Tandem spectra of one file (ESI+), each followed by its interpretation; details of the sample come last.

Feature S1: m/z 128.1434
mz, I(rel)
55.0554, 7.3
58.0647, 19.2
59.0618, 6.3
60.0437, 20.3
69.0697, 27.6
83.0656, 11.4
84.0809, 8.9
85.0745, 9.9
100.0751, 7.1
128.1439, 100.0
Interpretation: Composition C8H18N+; not identified further. This scan alone may not settle the call. RT 13.6 min.

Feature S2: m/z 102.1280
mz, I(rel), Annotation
45.0467, 0.8, 
46.0652, 10.1, C2H8N+
58.0248, 0.8, 
58.0653, 40.1, C3H8N+
59.0602, 22.8, 
60.0439, 0.6, 
72.0811, 7.5, C4H10N+
74.0963, 25.5, C4H12N+
75.0990, 1.2, 
102.1280, 100.0, precursor
Interpretation: [M+H]+ of C6H15N, probably Triethylamine, CCN(CC)CC. (p = 0.82). RT 13.6 min.
Possible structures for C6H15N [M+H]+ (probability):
0.82 Triethylamine, CCN(CC)CC
0.18 none of these

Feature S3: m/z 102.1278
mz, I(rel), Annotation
46.0654, 12.1, C2H8N+
58.0652, 52.1, C3H8N+
59.0604, 21.4, 
60.0450, 1.3, 
60.0634, 1.3, 
72.0820, 7.3, 
74.0972, 21.1, C4H12N+
75.0992, 2.5, 
83.0093, 1.7, 
102.1277, 100.0, precursor
Interpretation: Tentatively Triethylamine, CCN(CC)CC (C6H15N, [M+H]+). This scan alone may not settle the call. (p = 0.56). RT 13.5 min.
Possible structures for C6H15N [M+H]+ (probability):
0.56 Triethylamine, CCN(CC)CC
0.03 hexylamine, CCCCCCN
0.41 none of these

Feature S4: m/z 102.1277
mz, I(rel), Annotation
46.0654, 8.4, C2H8N+
58.0652, 52.8, C3H8N+
59.0609, 21.3, 
60.0444, 0.8, 
60.0635, 1.2, 
72.0810, 4.6, C4H10N+
74.0962, 15.7, C4H12N+
75.0983, 1.5, 
80.9159, 0.8, 
102.1279, 100.0, precursor
Interpretation: [M+H]+ of C6H15N, probably Triethylamine, CCN(CC)CC. Likely class: Organonitrogen compounds. (p = 0.82). RT 13.7 min.
Possible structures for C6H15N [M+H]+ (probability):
0.82 Triethylamine, CCN(CC)CC
0.18 none of these

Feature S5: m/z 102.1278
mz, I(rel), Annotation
46.0655, 8.1, C2H8N+
53.0037, 1.2, 
53.0128, 0.8, 
57.9294, 0.9, 
58.0652, 42.7, C3H8N+
59.0606, 20.6, 
60.0450, 2.6, 
72.0809, 8.7, C4H10N+
74.0963, 18.1, C4H12N+
102.1275, 100.0, precursor
Interpretation: [M+H]+ of C6H15N, probably Triethylamine, CCN(CC)CC. (p = 0.82). RT 13.7 min.
Possible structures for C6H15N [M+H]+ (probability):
0.82 Triethylamine, CCN(CC)CC
0.18 none of these

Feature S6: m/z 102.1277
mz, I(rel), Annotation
46.0654, 15.0, C2H8N+
53.0152, 2.8, 
58.0283, 2.8, 
58.0651, 73.5, C3H8N+
59.0600, 13.9, 
59.0681, 2.6, 
72.0813, 7.2, C4H10N+
74.0965, 27.2, C4H12N+
75.0981, 1.3, 
102.1277, 100.0, precursor
Interpretation: [M+H]+ of C6H15N, probably Triethylamine, CCN(CC)CC. Likely class: Organonitrogen compounds. (p = 0.82). RT 13.8 min.
Possible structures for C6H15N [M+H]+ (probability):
0.82 Triethylamine, CCN(CC)CC
0.18 none of these

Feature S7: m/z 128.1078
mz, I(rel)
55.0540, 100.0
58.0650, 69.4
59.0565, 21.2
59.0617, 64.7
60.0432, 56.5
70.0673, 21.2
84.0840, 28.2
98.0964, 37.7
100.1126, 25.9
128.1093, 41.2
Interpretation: Precursor loses CO to 100.1126, CH2O to 98.0964. Small ions: 100.1126 C6H14N+, 98.0964 C6H12N+, 58.0650 C3H8N+, 55.0540 C4H7+. RT 13.6 min.

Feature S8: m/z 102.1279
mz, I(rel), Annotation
46.0651, 10.3, C2H8N+
47.0692, 1.3, 
58.0651, 51.5, C3H8N+
59.0607, 16.5, 
60.0624, 1.3, 
63.0612, 0.8, 
72.0806, 4.5, C4H10N+
74.0965, 26.7, C4H12N+
99.0019, 0.9, 
102.1275, 100.0, precursor
Interpretation: [M+H]+ of C6H15N, probably Triethylamine, CCN(CC)CC. Likely class: Organonitrogen compounds. (p = 0.82). RT 13.5 min.
Possible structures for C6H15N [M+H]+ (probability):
0.82 Triethylamine, CCN(CC)CC
0.18 none of these

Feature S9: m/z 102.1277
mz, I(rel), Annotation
46.0650, 13.2, C2H8N+
49.0505, 1.0, 
58.0653, 43.8, C3H8N+
59.0602, 10.7, 
60.0628, 0.6, 
72.0799, 4.9, C4H10N+
73.0819, 0.7, 
74.0961, 18.8, C4H12N+
75.1016, 1.2, 
102.1280, 100.0, precursor
Interpretation: [M+H]+ of C6H15N, probably Triethylamine, CCN(CC)CC. (p = 0.82). RT 13.4 min.
Possible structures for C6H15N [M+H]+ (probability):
0.82 Triethylamine, CCN(CC)CC
0.18 none of these

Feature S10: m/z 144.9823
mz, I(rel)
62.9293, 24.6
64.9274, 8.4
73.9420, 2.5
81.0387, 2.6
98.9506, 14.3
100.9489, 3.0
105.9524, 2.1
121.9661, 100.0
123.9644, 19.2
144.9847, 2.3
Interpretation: Likely inorganic or metal-containing ion. (p = 0.80). RT 13.6 min.

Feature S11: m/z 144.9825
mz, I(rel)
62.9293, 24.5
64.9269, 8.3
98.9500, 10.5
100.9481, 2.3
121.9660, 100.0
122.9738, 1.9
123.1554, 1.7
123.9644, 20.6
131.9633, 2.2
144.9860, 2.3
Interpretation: Likely inorganic or metal-containing ion. (p = 0.80). RT 13.4 min.

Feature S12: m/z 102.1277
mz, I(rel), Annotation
46.0657, 10.3, C2H8N+
47.0182, 1.7, 
53.0142, 2.2, 
58.0653, 54.0, C3H8N+
59.0603, 18.1, 
60.0439, 1.4, 
60.0629, 1.4, 
72.0808, 3.5, C4H10N+
74.0961, 26.0, C4H12N+
102.1277, 100.0, precursor
Interpretation: [M+H]+ of C6H15N, probably Triethylamine, CCN(CC)CC. (p = 0.82). RT 13.5 min.
Possible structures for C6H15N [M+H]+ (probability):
0.82 Triethylamine, CCN(CC)CC
0.18 none of these

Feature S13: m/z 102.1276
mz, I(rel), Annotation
46.0653, 9.4, C2H8N+
58.0654, 45.3, C3H8N+
58.9755, 1.5, 
59.0608, 20.6, 
60.0454, 1.3, 
65.0095, 1.4, 
72.0808, 4.2, C4H10N+
74.0962, 16.9, C4H12N+
75.0993, 1.0, 
102.1277, 100.0, precursor
Interpretation: [M+H]+ of C6H15N, probably Triethylamine, CCN(CC)CC. (p = 0.82). RT 13.5 min.
Possible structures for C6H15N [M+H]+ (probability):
0.82 Triethylamine, CCN(CC)CC
0.18 none of these

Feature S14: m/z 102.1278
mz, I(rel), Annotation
45.0522, 1.1, 
46.0550, 1.6, 
46.0654, 7.6, C2H8N+
58.0651, 45.1, C3H8N+
59.0606, 14.7, 
59.0681, 1.9, 
72.0807, 6.9, C4H10N+
74.0965, 19.4, C4H12N+
75.0993, 1.5, 
102.1279, 100.0, precursor
Interpretation: [M+H]+ of C6H15N, probably Triethylamine, CCN(CC)CC. (p = 0.82). RT 13.5 min.
Possible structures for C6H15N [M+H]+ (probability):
0.82 Triethylamine, CCN(CC)CC
0.18 none of these

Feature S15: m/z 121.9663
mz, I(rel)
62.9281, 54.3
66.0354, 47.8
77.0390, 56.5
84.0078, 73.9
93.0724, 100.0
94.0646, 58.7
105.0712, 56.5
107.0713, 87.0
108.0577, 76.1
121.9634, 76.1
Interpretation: Unassigned. RT 13.7 min.

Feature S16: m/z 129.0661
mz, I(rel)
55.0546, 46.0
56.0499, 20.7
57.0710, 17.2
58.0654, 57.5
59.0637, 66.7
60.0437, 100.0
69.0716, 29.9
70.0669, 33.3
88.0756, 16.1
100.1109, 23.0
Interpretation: Composition C5H9N2O2+; not identified further. This scan alone may not settle the call. RT 13.5 min.

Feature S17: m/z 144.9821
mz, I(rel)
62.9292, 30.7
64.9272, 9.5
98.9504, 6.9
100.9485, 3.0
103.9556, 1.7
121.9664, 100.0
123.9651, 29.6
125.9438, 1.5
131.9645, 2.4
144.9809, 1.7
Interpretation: Likely inorganic or metal-containing ion. (p = 0.80). RT 13.8 min.

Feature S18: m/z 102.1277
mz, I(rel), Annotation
46.0653, 11.5, C2H8N+
53.9976, 1.4, 
54.0071, 0.8, 
58.0652, 43.0, C3H8N+
59.0607, 16.1, 
60.0424, 0.5, 
61.0270, 0.5, 
72.0807, 5.0, C4H10N+
74.0962, 18.2, C4H12N+
102.1279, 100.0, precursor
Interpretation: [M+H]+ of C6H15N, probably Triethylamine, CCN(CC)CC. (p = 0.82). RT 13.7 min.
Possible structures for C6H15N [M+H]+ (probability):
0.82 Triethylamine, CCN(CC)CC
0.18 none of these

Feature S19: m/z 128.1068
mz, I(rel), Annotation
46.0658, 30.7, C2H8N+
55.0531, 20.5, 
57.0697, 28.4, C4H9+
58.0651, 100.0, C3H8N+
59.0602, 20.5, 
60.0454, 72.7, 
84.0816, 35.2, C5H10N+
100.0755, 31.8, C5H10NO+
126.1316, 29.5, 
128.1040, 86.4, 
Interpretation: Likely formula C7H13NO ([M+H]+, ion C7H14NO+). This scan alone may not settle the call. (p = 0.79). RT 13.4 min.

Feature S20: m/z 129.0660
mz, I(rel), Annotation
55.0535, 25.7, C4H7+
58.0661, 100.0, C3H8N+
59.0597, 67.9, C2H7N2+
60.0445, 29.3, C2H6NO+
69.0706, 25.7, 
77.0084, 12.8, 
84.0809, 30.3, 
87.0918, 11.0, 
98.0975, 21.1, 
99.1083, 17.4, 
Interpretation: Likely formula C5H8N2O2 ([M+H]+, ion C5H9N2O2+). This scan alone may not settle the call. (p = 0.78). RT 13.8 min.

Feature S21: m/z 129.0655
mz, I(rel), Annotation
55.0540, 100.0, C4H7+
58.0654, 69.3, C3H8N+
59.0612, 46.4, C2H7N2+
60.0440, 38.6, C2H6NO+
60.0645, 27.1, 
69.0698, 43.6, 
83.0608, 19.3, C4H7N2+
98.0840, 17.1, 
100.0761, 15.0, 
121.9690, 12.9, 
Interpretation: Likely formula C5H8N2O2 ([M+H]+, ion C5H9N2O2+). (p = 0.72). RT 13.7 min.

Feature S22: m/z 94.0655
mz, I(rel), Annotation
51.0230, 2.3, C4H3+
52.0301, 5.6, 
53.0379, 5.6, C4H5+
67.0531, 9.9, 
78.0335, 3.9, C5H4N+
92.0479, 1.6, 
94.0648, 100.0, precursor
Interpretation: Composition C6H8N+; not identified further. Likely class: Pyridines and derivatives. (p = 1.00). RT 13.6 min.

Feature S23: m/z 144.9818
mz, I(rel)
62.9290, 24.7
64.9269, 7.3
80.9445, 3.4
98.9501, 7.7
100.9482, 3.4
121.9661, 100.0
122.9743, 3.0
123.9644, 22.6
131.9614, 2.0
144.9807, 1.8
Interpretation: Likely inorganic or metal-containing ion. (p = 0.80). RT 13.6 min.

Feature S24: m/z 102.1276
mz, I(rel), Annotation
46.0655, 6.6, C2H8N+
47.0708, 1.2, 
58.0649, 35.4, C3H8N+
59.0603, 14.6, 
60.0414, 1.0, 
61.0359, 2.3, 
72.0807, 4.2, C4H10N+
74.0965, 19.7, C4H12N+
75.0993, 1.4, 
102.1278, 100.0, precursor
Interpretation: [M+H]+ of C6H15N, probably Triethylamine, CCN(CC)CC. (p = 0.82). RT 13.7 min.
Possible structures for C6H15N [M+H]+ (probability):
0.82 Triethylamine, CCN(CC)CC
0.18 none of these

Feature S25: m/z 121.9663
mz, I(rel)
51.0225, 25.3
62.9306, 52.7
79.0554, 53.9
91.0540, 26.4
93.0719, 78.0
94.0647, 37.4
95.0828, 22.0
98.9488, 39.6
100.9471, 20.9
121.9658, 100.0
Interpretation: No confident match or formula. RT 13.7 min.

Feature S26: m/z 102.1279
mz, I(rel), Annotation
46.0651, 10.7, C2H8N+
58.0655, 37.6, C3H8N+
59.0602, 13.1, 
59.0675, 2.3, 
60.0631, 0.8, 
71.0710, 1.0, 
72.0812, 6.6, C4H10N+
74.0969, 23.8, C4H12N+
75.0995, 0.8, 
102.1275, 100.0, precursor
Interpretation: [M+H]+ of C6H15N, probably Triethylamine, CCN(CC)CC. (p = 0.82). RT 13.5 min.
Possible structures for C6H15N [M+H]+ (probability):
0.82 Triethylamine, CCN(CC)CC
0.18 none of these

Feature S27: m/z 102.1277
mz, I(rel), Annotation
46.0652, 8.5, C2H8N+
47.0688, 1.2, 
58.0652, 50.4, C3H8N+
59.0361, 0.7, 
59.0605, 11.9, 
72.0804, 6.9, C4H10N+
74.0174, 0.6, 
74.0966, 16.4, C4H12N+
75.0996, 1.1, 
102.1278, 100.0, precursor
Interpretation: [M+H]+ of C6H15N, probably Triethylamine, CCN(CC)CC. (p = 0.82). RT 13.6 min.
Possible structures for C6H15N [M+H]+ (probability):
0.82 Triethylamine, CCN(CC)CC
0.18 none of these

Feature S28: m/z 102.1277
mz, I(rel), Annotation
46.0606, 1.4, 
46.0653, 8.7, C2H8N+
58.0652, 36.9, C3H8N+
58.9646, 0.9, 
59.0606, 23.7, 
60.0794, 1.0, 
72.0812, 7.2, C4H10N+
74.0968, 23.5, C4H12N+
99.0299, 2.3, 
102.1278, 100.0, precursor
Interpretation: [M+H]+ of C6H15N, probably Triethylamine, CCN(CC)CC. Likely class: Organonitrogen compounds. (p = 0.82). RT 13.5 min.
Possible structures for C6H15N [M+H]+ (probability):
0.82 Triethylamine, CCN(CC)CC
0.18 none of these

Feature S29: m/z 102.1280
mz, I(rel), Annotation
45.9573, 0.8, 
46.0650, 9.1, C2H8N+
53.0142, 0.8, 
58.0651, 46.5, C3H8N+
59.0604, 20.8, 
60.0474, 2.1, 
72.0800, 6.5, C4H10N+
74.0967, 18.4, C4H12N+
75.0988, 2.3, 
102.1278, 100.0, precursor
Interpretation: [M+H]+ of C6H15N, probably Triethylamine, CCN(CC)CC. (p = 0.82). RT 13.4 min.
Possible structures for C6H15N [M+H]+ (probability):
0.82 Triethylamine, CCN(CC)CC
0.18 none of these

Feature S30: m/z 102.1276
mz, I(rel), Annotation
46.0655, 11.7, C2H8N+
46.9611, 0.8, 
58.0657, 51.8, C3H8N+
59.0608, 16.6, 
60.0442, 0.9, 
60.0560, 0.7, 
62.9326, 1.6, 
72.0807, 3.8, C4H10N+
74.0965, 13.4, C4H12N+
102.1280, 100.0, precursor
Interpretation: [M+H]+ of C6H15N, probably Triethylamine, CCN(CC)CC. (p = 0.82). RT 13.5 min.
Possible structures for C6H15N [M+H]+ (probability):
0.82 Triethylamine, CCN(CC)CC
0.18 none of these

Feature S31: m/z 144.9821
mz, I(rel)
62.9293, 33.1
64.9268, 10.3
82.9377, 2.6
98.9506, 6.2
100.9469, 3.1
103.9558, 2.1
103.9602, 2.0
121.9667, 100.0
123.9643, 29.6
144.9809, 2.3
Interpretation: Likely inorganic or metal-containing ion. (p = 0.80). RT 13.6 min.

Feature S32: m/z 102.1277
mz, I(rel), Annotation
46.0653, 7.1, C2H8N+
58.0653, 47.0, C3H8N+
59.0602, 13.1, 
59.0701, 1.7, 
59.9043, 0.9, 
60.0653, 1.1, 
72.0810, 6.4, C4H10N+
74.0964, 24.5, C4H12N+
75.1035, 1.1, 
102.1278, 100.0, precursor
Interpretation: [M+H]+ of C6H15N, probably Triethylamine, CCN(CC)CC. (p = 0.82). RT 13.7 min.
Possible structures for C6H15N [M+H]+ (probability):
0.82 Triethylamine, CCN(CC)CC
0.18 none of these

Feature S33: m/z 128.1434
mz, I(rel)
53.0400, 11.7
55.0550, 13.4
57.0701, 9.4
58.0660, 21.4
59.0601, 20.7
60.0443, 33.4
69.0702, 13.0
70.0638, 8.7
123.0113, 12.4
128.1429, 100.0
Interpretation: Composition C8H18N+; not identified further. This scan alone may not settle the call. RT 13.6 min.

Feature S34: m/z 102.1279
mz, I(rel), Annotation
46.0656, 5.8, C2H8N+
58.0651, 58.7, C3H8N+
59.0603, 17.4, 
59.9311, 0.7, 
71.0720, 0.9, 
72.0808, 4.2, C4H10N+
73.9757, 1.1, 
74.0963, 14.4, C4H12N+
75.0433, 0.8, 
102.1279, 100.0, precursor
Interpretation: [M+H]+ of C6H15N, probably Triethylamine, CCN(CC)CC. (p = 0.82). RT 13.7 min.
Possible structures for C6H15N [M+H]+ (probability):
0.82 Triethylamine, CCN(CC)CC
0.18 none of these

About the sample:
Organism: Dictyotales
Acquired on: UHPLC-ESI-MS qTof
Preparation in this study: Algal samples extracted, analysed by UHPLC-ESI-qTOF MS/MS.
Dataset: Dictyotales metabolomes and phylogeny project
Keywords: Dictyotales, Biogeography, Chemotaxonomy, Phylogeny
